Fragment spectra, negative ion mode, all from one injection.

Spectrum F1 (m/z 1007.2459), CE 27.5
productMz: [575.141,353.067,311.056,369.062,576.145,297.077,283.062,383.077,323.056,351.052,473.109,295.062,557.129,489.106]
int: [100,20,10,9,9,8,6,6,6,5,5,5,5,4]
ann: ["C27H27O14-","C19H13O7-","C17H11O6-","C19H13O8-",null,"C17H13O5-","C16H11O5-","C20H15O8-","C18H11O6-","C19H11O7-","C23H21O11-","C17H11O5-","C27H25O13-","C23H21O12-"]
Assignment: Ion formula probably C48H47O24-.

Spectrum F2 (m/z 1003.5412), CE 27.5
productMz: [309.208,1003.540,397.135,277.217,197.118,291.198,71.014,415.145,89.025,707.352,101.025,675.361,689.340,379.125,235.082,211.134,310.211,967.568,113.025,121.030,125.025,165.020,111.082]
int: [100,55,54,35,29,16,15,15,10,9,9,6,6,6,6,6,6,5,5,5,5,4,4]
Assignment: Low-mass fragments fit 113.025 C5H5O3-, 101.025 C4H5O3-, 89.025 C3H5O3-, 71.014 C3H3O2-.

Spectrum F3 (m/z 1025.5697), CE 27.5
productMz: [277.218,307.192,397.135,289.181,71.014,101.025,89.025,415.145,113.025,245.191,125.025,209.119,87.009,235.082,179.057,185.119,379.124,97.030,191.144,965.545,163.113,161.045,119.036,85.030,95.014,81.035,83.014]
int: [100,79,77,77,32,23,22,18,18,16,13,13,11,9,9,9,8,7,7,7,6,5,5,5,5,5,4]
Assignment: Low-mass fragments fit 163.113 C11H15O-, 125.025 C6H5O3-, 119.036 C4H7O4-, 113.025 C5H5O3-, 101.025 C4H5O3-, 97.030 C5H5O2-, 89.025 C3H5O3-, 87.009 C3H3O3-, 85.030 C4H5O2-, 71.014 C3H3O2-.

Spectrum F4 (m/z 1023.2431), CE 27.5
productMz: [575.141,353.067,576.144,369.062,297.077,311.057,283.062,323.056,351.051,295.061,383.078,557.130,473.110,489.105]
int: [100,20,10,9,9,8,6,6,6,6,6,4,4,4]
ann: ["C27H27O14-","C19H13O7-",null,"C19H13O8-","C17H13O5-","C17H11O6-","C16H11O5-","C18H11O6-","C19H11O7-","C17H11O5-","C20H15O8-",null,"C23H21O11-","C23H21O12-"]
Assignment: Ion formula probably C48H47O25-.

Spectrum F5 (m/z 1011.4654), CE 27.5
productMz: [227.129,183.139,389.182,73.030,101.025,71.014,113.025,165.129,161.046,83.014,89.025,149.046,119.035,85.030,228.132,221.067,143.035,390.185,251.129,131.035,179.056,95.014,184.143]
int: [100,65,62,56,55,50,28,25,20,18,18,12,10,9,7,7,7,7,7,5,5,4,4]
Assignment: Low-mass fragments fit 165.129 C11H17O-, 161.046 C6H9O5-, 149.046 C5H9O5-, 143.035 C6H7O4-, 131.035 C5H7O4-, 119.035 C4H7O4-, 113.025 C5H5O3-, 101.025 C4H5O3-, 89.025 C3H5O3-, 85.030 C4H5O2-, 83.014 C4H3O2-, 73.030 C3H5O2-, 71.014 C3H3O2-.

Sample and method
Organism listed for the study: Rhynchosia volubilis
Instrument: Q Exactive
Dataset: Reference metabolome of Rhynchosia volubilis, several tissues, redundant spectra removed
